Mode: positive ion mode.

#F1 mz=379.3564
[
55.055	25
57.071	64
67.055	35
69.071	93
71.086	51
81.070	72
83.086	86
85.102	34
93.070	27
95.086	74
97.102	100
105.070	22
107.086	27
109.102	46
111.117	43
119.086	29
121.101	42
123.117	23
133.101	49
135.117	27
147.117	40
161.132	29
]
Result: By mass alone: 135.117 C10H15+, 123.117 C9H15+, 121.101 C9H13+, 119.086 C9H11+, 111.117 C8H15+, 109.102 C8H13+, 107.086 C8H11+, 105.070 C8H9+, 97.102 C7H13+, 95.086 C7H11+, 93.070 C7H9+, 85.102 C6H13+, 83.086 C6H11+, 81.070 C6H9+, 71.086 C5H11+, 69.071 C5H9+, 67.055 C5H7+, 57.071 C4H9+, 55.055 C4H7+. No confident formula. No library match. Retention 56.2 min.

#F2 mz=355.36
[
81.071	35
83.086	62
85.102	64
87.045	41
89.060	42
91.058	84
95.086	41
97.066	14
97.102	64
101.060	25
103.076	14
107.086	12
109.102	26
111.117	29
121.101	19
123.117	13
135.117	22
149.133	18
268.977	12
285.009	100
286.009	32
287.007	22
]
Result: By mass alone: 149.133 C11H17+, 123.117 C9H15+, 121.101 C9H13+, 111.117 C8H15+, 109.102 C8H13+, 107.086 C8H11+, 103.076 C5H11O2+, 101.060 C5H9O2+, 97.102 C7H13+, 97.066 C6H9O+, 95.086 C7H11+, 89.060 C4H9O2+, 87.045 C4H7O2+, 85.102 C6H13+, 83.086 C6H11+, 81.071 C6H9+. No confident formula. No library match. Retention 56.2 min.

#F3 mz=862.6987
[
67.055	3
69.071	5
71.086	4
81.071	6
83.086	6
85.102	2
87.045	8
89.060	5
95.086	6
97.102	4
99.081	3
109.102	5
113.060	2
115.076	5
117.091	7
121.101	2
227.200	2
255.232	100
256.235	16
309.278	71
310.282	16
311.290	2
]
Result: By mass alone: 117.091 C6H13O2+, 115.076 C6H11O2+, 95.086 C7H11+, 89.060 C4H9O2+, 87.045 C4H7O2+, 83.086 C6H11+, 81.071 C6H9+, 69.071 C5H9+. No confident formula. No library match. Retention 56.1 min.

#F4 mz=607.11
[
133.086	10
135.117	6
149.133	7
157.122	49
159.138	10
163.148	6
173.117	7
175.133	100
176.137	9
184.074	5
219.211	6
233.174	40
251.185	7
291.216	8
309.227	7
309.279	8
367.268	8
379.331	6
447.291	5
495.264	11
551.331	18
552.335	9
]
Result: By mass alone: 149.133 C11H17+, 135.117 C10H15+. No confident formula. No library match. Retention 55.7 min.

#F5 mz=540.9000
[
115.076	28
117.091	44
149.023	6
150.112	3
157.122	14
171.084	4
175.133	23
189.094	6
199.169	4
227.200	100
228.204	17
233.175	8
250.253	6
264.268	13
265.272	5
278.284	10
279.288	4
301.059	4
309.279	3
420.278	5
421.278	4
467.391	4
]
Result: By mass alone: 117.091 C6H13O2+, 115.076 C6H11O2+. No confident formula. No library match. Retention 55.7 min.

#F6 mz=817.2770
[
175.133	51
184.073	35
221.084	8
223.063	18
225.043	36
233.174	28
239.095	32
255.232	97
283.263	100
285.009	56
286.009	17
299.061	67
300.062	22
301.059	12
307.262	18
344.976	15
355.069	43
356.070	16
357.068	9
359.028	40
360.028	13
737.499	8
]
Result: Reads as siloxane background ion. Retention 55.9 min.

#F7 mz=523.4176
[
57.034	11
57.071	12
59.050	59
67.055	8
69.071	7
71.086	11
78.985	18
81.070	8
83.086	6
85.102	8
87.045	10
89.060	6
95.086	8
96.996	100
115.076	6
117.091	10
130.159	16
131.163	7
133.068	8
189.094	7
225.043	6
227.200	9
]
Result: By mass alone: 130.159 C8H20N+, 117.091 C6H13O2+, 95.086 C7H11+, 89.060 C4H9O2+, 87.045 C4H7O2+, 85.102 C6H13+, 83.086 C6H11+, 81.070 C6H9+, 71.086 C5H11+, 69.071 C5H9+, 67.055 C5H7+, 59.050 C3H7O+, 57.071 C4H9+, 57.034 C3H5O+. No confident formula. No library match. Retention 55.8 min.

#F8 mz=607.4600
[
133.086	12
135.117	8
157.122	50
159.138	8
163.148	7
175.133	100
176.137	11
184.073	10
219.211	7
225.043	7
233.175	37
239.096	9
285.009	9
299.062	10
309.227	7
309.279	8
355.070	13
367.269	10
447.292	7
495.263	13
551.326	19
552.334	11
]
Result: By mass alone: 135.117 C10H15+. No confident formula. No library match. Retention 55.7 min.

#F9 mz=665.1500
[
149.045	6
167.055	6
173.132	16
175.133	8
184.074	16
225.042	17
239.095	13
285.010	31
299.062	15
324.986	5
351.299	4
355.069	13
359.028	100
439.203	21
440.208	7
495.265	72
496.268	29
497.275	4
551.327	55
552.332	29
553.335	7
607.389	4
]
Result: Reads as siloxane background ion. Retention 55.8 min.

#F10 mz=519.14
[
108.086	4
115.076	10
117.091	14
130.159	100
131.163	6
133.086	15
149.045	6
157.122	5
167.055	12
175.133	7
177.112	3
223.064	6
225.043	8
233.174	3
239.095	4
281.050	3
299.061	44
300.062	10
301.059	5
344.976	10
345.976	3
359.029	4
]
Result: By mass alone: 130.159 C8H20N+, 117.091 C6H13O2+, 115.076 C6H11O2+. No confident formula. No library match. Retention 55.7 min.

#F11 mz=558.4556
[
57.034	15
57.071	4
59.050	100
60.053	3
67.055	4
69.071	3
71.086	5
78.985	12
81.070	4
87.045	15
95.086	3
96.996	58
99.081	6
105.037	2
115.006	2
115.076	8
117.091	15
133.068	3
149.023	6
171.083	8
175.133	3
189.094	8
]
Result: By mass alone: 117.091 C6H13O2+, 115.076 C6H11O2+, 99.081 C6H11O+, 87.045 C4H7O2+, 71.086 C5H11+, 59.050 C3H7O+, 57.034 C3H5O+. No confident formula. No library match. Retention 55.9 min.

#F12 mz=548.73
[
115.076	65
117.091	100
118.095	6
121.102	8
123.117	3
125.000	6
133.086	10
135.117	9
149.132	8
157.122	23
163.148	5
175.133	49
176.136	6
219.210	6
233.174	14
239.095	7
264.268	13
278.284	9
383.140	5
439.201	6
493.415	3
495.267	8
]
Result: By mass alone: 135.117 C10H15+, 121.102 C9H13+, 117.091 C6H13O2+, 115.076 C6H11O2+. No confident formula. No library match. Retention 56.2 min.

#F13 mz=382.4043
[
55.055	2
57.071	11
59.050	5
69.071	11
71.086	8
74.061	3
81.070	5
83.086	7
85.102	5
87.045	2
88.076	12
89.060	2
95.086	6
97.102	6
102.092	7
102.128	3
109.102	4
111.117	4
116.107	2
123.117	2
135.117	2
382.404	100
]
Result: By mass alone: 135.117 C10H15+, 123.117 C9H15+, 111.117 C8H15+, 109.102 C8H13+, 102.128 C6H16N+, 102.092 C5H12NO+, 97.102 C7H13+, 95.086 C7H11+, 89.060 C4H9O2+, 88.076 C4H10NO+, 87.045 C4H7O2+, 85.102 C6H13+, 83.086 C6H11+, 81.070 C6H9+, 74.061 C3H8NO+, 71.086 C5H11+, 69.071 C5H9+, 59.050 C3H7O+, 57.071 C4H9+, 55.055 C4H7+. No confident formula. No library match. Retention 55.9 min.

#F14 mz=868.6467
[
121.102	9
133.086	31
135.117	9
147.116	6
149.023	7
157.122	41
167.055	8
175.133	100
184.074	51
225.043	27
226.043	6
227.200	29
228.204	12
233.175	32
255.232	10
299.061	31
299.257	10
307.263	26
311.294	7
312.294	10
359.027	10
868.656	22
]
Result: By mass alone: 135.117 C10H15+, 121.102 C9H13+. No confident formula. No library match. Retention 55.9 min.

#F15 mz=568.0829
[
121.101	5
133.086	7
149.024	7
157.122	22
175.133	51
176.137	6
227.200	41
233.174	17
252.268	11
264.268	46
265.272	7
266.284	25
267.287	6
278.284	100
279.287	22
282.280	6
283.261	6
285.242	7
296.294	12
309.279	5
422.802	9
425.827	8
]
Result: By mass alone: 121.101 C9H13+. No confident formula. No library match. Retention 56.0 min.

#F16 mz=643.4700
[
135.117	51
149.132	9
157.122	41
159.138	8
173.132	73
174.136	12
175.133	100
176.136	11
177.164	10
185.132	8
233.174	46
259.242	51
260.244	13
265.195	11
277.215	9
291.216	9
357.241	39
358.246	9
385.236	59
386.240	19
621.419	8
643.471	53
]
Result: By mass alone: 149.132 C11H17+, 135.117 C10H15+. No confident formula. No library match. Retention 55.8 min.

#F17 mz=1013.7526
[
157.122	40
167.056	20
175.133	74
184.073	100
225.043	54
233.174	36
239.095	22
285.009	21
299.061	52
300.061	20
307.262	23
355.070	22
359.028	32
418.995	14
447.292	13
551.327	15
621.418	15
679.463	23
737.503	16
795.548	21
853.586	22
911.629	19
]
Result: No confident formula. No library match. Retention 55.8 min.

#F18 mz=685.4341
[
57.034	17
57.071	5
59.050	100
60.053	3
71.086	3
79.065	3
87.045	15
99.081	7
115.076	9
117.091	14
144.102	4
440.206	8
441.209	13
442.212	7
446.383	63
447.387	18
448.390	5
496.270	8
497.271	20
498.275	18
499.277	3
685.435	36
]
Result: By mass alone: 117.091 C6H13O2+, 99.081 C6H11O+, 87.045 C4H7O2+, 59.050 C3H7O+, 57.071 C4H9+, 57.034 C3H5O+. No confident formula. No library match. Retention 56.3 min.

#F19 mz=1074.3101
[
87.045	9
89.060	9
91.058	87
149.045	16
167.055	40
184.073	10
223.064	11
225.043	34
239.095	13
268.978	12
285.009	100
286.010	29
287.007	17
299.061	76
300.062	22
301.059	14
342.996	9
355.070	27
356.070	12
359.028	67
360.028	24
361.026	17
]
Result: Reads as siloxane background ion. Retention 55.9 min.

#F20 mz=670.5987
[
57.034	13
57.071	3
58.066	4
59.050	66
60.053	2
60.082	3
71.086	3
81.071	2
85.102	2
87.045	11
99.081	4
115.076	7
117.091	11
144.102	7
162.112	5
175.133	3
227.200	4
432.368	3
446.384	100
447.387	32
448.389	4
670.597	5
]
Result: By mass alone: 117.091 C6H13O2+, 115.076 C6H11O2+, 87.045 C4H7O2+, 59.050 C3H7O+, 57.034 C3H5O+. No confident formula. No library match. Retention 55.9 min.

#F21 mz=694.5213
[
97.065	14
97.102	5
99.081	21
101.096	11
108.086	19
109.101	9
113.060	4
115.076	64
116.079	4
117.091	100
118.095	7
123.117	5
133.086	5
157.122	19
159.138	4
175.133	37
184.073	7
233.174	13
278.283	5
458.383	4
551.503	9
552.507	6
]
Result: By mass alone: 115.076 C6H11O2+, 109.101 C8H13+, 101.096 C6H13O+, 99.081 C6H11O+, 97.102 C7H13+, 97.065 C6H9O+. No confident formula. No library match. Retention 56.0 min.

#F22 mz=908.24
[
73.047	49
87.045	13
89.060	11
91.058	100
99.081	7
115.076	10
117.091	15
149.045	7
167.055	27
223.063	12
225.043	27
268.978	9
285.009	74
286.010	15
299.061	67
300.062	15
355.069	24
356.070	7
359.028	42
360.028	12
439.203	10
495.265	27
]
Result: Reads as siloxane background ion. Retention 56.1 min.

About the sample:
Source: Theonella swinhoei
Acquired on: Q Exactive
Study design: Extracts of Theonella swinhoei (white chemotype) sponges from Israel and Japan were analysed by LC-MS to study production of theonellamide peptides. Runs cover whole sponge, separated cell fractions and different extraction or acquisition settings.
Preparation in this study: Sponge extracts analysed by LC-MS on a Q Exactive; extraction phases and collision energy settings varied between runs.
Dataset: Theonella swinhoei (white chemotype)
MassIVE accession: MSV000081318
